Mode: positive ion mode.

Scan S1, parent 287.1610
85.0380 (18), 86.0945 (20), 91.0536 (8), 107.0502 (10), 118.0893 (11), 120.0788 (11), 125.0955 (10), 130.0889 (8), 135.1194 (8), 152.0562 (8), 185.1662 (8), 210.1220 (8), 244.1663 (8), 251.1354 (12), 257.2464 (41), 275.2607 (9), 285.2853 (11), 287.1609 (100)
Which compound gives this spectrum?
Ion formula probably C13H23N2O5+. This spectrum alone may not be enough to confirm it. tR 2.5 min.

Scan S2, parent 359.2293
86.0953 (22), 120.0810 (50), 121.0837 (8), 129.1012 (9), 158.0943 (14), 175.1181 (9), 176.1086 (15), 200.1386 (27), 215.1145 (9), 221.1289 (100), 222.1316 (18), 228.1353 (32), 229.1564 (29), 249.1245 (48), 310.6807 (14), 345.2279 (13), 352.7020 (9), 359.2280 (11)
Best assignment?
Ion C16H31N4O5+, likely [M+H]+ of C16H30N4O5; structure open. This scan alone may not settle the call. tR 2.5 min.
Annotated peaks: 359.2280 C16H31N4O5+ (precursor) | 249.1245 C13H17N2O3+ | 229.1564 C11H21N2O3+ | 228.1353 C10H18N3O3+ | 215.1145 C8H15N4O3+ | 200.1386 C9H18N3O2+ | 176.1086 C11H14NO+ | 175.1181 C6H15N4O2+ | 120.0810 C8H10N+

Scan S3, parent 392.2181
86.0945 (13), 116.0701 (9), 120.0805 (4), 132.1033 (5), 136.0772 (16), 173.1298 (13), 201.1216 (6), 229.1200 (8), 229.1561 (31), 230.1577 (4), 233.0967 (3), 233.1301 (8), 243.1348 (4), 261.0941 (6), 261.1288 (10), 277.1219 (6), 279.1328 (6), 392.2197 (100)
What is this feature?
Ion C20H30N3O5+, likely [M+H]+ of C20H29N3O5; structure open. tR 2.6 min.
Annotated peaks: 392.2197 C20H30N3O5+ (precursor) | 279.1328 C14H19N2O4+ | 277.1219 C19H17O2+ | 261.1288 C19H17O+ | 243.1348 C11H19N2O4+ | 233.1301 C13H17N2O2+ | 233.0967 C17H13O+ | 229.1561 C11H21N2O3+ | 229.1200 C10H17N2O4+ | 173.1298 C8H17N2O2+ | 136.0772 C8H10NO+ | 132.1033 C6H14NO2+ | 120.0805 C8H10N+ | 116.0701 C5H10NO2+
Chance of each structure for C20H29N3O5 [M+H]+: Tyr-Pro-Ile, CCC(C)C(NC(=O)C1CCCN1C(=O)C(N)Cc1ccc(O)cc1)C(=O)O, p=0.08 | Tyr-Pro-Leu, CC(C)CC(NC(=O)C1CCCN1C(=O)C(N)Cc1ccc(O)cc1)C(=O)O, p=0.07 | something else, p=0.85

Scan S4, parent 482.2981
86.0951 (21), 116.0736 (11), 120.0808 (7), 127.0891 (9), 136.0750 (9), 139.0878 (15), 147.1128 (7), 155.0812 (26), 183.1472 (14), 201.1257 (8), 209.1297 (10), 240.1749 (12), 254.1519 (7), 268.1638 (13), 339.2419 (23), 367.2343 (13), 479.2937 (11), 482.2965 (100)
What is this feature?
Ion C23H40N5O6+, likely [M+H]+ of C23H39N5O6; structure open. Class: Polypeptides. This scan alone may not settle the call. tR 2.6 min.
Annotated peaks: 482.2965 C23H40N5O6+ (precursor) | 367.2343 C18H31N4O4+ | 240.1749 C17H22N+ | 209.1297 C11H17N2O2+ | 201.1257 C12H15N3+• | 155.0812 C7H11N2O2+ | 147.1128 C6H15N2O2+ | 139.0878 C7H11N2O+ | 136.0750 C8H10NO+ | 120.0808 C8H10N+

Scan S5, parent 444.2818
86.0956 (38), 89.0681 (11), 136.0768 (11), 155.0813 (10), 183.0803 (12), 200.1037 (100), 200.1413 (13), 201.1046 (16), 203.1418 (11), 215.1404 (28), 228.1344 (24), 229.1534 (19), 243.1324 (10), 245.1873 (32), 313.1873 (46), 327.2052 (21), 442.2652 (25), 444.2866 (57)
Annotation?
By mass alone: 136.0768 C8H10NO+, 86.0956 C5H12N+. Commonly read as 86.0956 (leucine or isoleucine immonium), though other structures fit. tR 2.6 min.

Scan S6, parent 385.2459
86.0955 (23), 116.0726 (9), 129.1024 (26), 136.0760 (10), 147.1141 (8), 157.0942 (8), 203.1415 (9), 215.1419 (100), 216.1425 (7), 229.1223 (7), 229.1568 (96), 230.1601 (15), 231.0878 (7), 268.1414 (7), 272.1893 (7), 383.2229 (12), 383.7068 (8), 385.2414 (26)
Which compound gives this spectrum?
Ion C18H33N4O5+, likely [M+H]+ of C18H32N4O5; structure open. tR 2.6 min.
Annotated peaks: 385.2414 C18H33N4O5+ (precursor) | 229.1568 C11H21N2O3+ | 229.1223 C15H17O2+ | 215.1419 C15H19O+ | 147.1141 C6H15N2O2+ | 136.0760 C8H10NO+ | 129.1024 C6H13N2O+ | 86.0955 C5H12N+

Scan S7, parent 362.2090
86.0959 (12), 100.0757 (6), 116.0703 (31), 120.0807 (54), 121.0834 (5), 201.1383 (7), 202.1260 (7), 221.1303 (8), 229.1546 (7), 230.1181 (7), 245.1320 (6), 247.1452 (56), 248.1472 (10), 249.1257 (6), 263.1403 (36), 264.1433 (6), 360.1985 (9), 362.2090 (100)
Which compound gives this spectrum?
[M+H]+ of C19H27N3O4; a weak lead is Val-Phe-Pro, CC(C)C(N)C(=O)NC(Cc1ccccc1)C(=O)N1CCCC1C(=O)O or something close to it. Class: Carboxylic acids and derivatives. tR 2.6 min.
Annotated peaks: 362.2090 C19H28N3O4+ (precursor) | 263.1403 C14H19N2O3+ (loss of C5H9NO) | 249.1257 C13H17N2O3+ | 247.1452 C14H19N2O2+ | 230.1181 C14H16NO2+ | 229.1546 C11H21N2O3+ | 221.1303 C12H17N2O2+ | 201.1383 C13H17N2+ | 120.0807 C8H10N+ | 116.0703 C5H10NO2+ | 100.0757 C5H10NO+ | 86.0959 C5H12N+

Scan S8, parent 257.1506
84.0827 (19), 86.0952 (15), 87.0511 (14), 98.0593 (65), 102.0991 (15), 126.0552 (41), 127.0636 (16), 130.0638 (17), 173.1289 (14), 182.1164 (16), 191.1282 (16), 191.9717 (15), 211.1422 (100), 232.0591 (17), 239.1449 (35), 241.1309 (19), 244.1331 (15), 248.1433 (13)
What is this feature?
Ion C12H21N2O4+, likely [M+H]+ of C12H20N2O4; structure open. tR 2.6 min.

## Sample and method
Sample origin: Mus musculus
Instrument: maXis
Preparation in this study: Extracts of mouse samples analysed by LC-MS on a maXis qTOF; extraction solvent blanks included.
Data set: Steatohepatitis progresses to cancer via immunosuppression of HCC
